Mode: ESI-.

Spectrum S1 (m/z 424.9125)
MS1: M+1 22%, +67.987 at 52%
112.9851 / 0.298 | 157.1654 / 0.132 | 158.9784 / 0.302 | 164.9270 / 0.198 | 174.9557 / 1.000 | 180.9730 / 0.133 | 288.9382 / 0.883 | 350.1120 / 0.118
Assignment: Reads as inorganic or metal-containing ion. RT 3.9 min. Energy setting: 25.

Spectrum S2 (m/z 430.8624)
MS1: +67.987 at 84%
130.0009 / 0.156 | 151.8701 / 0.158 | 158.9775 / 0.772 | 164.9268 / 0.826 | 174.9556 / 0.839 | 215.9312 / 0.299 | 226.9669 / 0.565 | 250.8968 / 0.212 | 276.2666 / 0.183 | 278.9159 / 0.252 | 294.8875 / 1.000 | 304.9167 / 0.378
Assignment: Reads as inorganic or metal-containing ion. RT 3.9 min. Energy setting: 25.

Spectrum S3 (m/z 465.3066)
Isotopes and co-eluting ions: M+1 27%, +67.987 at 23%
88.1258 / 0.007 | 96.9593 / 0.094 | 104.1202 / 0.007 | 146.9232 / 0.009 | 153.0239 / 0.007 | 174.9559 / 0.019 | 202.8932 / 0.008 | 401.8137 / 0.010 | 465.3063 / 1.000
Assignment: Tentative composition C27H45O4S-. RT 3.9 min. Energy setting: 25.

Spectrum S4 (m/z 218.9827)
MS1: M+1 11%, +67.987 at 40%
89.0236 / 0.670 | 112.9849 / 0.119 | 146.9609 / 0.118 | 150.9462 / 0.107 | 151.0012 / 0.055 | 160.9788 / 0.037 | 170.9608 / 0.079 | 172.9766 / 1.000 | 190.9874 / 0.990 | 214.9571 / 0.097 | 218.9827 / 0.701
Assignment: Reads as inorganic or metal-containing ion. RT 3.9 min. Energy setting: 25.

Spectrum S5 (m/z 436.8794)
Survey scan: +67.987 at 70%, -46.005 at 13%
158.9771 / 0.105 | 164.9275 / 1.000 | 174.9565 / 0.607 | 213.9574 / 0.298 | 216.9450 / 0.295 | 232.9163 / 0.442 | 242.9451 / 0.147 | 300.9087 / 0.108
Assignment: Reads as inorganic or metal-containing ion. RT 4.0 min. Energy setting: 25.

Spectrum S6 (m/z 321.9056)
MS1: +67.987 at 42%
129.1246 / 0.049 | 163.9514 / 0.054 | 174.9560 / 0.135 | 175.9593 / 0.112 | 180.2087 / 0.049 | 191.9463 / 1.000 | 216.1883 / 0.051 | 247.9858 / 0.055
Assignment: Reads as inorganic or metal-containing ion. RT 4.0 min. Energy setting: 25.

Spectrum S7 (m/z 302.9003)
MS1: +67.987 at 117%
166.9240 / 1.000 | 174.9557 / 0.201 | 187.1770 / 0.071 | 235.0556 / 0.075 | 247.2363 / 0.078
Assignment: Reads as inorganic or metal-containing ion. RT 4.0 min. Energy setting: 25.

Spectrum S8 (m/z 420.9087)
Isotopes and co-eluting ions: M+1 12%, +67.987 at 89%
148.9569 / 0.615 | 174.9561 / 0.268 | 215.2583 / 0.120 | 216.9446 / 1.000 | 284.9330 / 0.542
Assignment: Reads as inorganic or metal-containing ion. RT 4.0 min. Energy setting: 25.

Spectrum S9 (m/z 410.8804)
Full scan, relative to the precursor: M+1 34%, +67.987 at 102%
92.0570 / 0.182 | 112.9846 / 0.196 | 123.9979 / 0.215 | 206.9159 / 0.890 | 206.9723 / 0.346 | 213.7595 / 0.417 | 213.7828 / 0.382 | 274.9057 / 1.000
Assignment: Reads as inorganic or metal-containing ion. RT 4.0 min. Energy setting: 25.

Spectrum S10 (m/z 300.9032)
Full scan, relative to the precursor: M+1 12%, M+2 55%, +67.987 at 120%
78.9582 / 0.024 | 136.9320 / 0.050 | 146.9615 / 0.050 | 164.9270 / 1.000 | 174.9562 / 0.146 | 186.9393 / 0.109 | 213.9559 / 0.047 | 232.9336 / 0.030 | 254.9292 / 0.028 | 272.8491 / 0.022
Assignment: Reads as inorganic or metal-containing ion. RT 4.0 min. Energy setting: 25.

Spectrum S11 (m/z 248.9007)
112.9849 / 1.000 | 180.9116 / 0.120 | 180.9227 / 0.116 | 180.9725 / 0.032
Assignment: Reads as inorganic or metal-containing ion. The spectrum may be mixed. RT 4.0 min. Energy setting: 25.

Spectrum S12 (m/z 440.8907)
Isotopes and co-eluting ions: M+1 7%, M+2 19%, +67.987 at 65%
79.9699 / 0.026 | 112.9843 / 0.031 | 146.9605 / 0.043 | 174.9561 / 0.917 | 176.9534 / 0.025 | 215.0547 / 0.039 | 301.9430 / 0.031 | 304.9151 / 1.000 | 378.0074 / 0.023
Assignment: Reads as inorganic or metal-containing ion. This scan alone may not settle the call. RT 4.0 min. Energy setting: 25.

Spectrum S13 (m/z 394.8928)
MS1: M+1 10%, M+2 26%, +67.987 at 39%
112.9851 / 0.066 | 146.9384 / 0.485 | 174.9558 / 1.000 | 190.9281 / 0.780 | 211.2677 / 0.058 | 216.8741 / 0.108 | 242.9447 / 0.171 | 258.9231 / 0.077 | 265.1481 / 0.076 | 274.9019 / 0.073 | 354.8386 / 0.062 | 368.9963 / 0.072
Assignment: Reads as inorganic or metal-containing ion. RT 4.0 min. Energy setting: 25.

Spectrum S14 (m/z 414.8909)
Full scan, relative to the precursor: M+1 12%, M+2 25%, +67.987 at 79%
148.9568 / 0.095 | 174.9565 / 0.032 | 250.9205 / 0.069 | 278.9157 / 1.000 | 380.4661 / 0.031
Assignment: Reads as inorganic or metal-containing ion. RT 4.0 min. Energy setting: 25.

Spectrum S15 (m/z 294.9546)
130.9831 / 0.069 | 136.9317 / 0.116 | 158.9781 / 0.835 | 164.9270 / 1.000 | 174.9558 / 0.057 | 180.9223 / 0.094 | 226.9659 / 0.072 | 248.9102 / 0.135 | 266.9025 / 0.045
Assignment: Reads as inorganic or metal-containing ion. The spectrum may be mixed. RT 4.0 min. Energy setting: 25.

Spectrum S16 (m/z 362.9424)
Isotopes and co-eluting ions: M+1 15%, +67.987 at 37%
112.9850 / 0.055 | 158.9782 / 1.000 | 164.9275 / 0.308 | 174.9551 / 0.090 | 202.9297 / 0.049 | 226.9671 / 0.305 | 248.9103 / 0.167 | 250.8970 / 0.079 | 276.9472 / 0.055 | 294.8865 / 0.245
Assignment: Reads as inorganic or metal-containing ion. RT 4.1 min. Energy setting: 25.

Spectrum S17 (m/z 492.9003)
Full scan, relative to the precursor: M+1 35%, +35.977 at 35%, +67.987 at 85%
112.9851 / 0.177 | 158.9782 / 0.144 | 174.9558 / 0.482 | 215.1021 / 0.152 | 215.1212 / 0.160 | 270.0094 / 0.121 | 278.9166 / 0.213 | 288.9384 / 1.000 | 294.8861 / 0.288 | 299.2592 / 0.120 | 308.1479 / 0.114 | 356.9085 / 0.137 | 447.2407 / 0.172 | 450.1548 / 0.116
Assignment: Reads as inorganic or metal-containing ion. RT 4.1 min. Energy setting: 25.

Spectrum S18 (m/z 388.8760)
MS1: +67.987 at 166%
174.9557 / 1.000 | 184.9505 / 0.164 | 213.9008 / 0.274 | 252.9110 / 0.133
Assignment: Reads as inorganic or metal-containing ion. RT 4.1 min. Energy setting: 25.

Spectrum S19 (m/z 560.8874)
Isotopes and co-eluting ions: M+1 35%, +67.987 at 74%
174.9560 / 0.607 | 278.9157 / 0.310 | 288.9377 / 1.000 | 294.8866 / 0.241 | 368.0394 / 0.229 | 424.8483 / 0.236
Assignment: Reads as inorganic or metal-containing ion. RT 4.1 min. Energy setting: 25.

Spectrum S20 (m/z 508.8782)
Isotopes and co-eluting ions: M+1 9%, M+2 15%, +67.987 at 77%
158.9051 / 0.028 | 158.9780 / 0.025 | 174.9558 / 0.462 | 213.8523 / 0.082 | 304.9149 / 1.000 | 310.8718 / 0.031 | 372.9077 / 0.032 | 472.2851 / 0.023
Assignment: Reads as inorganic or metal-containing ion. RT 4.1 min. Energy setting: 25.

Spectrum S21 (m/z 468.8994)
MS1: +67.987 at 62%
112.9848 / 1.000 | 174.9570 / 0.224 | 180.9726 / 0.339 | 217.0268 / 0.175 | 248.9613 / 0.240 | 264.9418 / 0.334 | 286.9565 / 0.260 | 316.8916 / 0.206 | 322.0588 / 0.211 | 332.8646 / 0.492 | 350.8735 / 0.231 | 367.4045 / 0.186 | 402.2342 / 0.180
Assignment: Reads as inorganic or metal-containing ion. RT 4.1 min. Energy setting: 25.

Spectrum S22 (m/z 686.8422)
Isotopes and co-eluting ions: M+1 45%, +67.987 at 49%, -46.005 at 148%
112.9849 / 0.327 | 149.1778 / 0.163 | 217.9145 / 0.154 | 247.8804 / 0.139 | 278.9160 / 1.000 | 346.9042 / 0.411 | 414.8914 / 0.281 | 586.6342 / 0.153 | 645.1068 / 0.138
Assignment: Reads as inorganic or metal-containing ion. RT 4.1 min. Energy setting: 25.

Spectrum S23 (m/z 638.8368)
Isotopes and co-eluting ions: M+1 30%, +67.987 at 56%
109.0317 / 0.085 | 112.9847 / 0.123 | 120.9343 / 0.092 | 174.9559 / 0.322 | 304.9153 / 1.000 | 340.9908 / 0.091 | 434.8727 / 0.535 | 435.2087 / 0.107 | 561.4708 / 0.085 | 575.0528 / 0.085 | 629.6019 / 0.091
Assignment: Reads as inorganic or metal-containing ion. RT 4.1 min. Energy setting: 25.

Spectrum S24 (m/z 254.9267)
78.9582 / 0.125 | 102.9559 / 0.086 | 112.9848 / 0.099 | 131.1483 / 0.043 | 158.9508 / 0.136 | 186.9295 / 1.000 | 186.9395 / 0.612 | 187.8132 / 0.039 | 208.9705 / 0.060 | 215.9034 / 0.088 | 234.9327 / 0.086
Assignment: Reads as inorganic or metal-containing ion. The spectrum may be mixed. RT 4.1 min. Energy setting: 25.

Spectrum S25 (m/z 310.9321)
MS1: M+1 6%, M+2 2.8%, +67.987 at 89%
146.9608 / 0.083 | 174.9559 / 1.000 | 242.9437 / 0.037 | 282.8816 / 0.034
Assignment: Reads as inorganic or metal-containing ion. RT 4.1 min. Energy setting: 25.

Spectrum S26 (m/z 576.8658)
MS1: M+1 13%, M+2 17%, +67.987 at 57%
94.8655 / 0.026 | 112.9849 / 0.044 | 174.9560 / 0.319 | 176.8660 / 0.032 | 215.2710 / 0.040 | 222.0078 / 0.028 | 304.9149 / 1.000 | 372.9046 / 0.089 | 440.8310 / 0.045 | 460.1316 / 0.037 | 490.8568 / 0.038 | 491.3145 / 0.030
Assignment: Reads as inorganic or metal-containing ion. RT 4.1 min. Energy setting: 25.

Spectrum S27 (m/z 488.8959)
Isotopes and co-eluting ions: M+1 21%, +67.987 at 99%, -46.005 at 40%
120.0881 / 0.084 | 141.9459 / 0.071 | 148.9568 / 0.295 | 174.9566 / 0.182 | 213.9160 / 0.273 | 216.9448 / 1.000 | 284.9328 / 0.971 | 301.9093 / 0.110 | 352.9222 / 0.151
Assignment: Reads as inorganic or metal-containing ion. RT 4.1 min. Energy setting: 25.

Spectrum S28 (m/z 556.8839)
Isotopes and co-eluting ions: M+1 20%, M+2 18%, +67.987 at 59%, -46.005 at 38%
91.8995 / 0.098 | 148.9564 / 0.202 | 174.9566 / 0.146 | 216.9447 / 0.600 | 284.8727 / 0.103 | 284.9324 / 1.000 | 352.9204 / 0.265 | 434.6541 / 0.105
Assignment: Reads as inorganic or metal-containing ion. RT 4.1 min. Energy setting: 25.

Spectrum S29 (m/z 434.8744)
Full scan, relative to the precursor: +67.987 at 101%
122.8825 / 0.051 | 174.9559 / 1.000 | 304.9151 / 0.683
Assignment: Reads as inorganic or metal-containing ion. This scan alone may not settle the call. RT 4.1 min. Energy setting: 25.

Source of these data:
Organism: Homo sapiens
Acquired on: ABI Sciex 6600 TripleTOF
Run details: strain: PLC/PRF/5 (PLC) hepatocellular carcinoma cell line; material: Cultured cells; genotype: circLARP2 knockout; chromatography: HILIC; ACQUITY UPLC BEH Amide (100 x 2.1mm,1.7um)
Dataset: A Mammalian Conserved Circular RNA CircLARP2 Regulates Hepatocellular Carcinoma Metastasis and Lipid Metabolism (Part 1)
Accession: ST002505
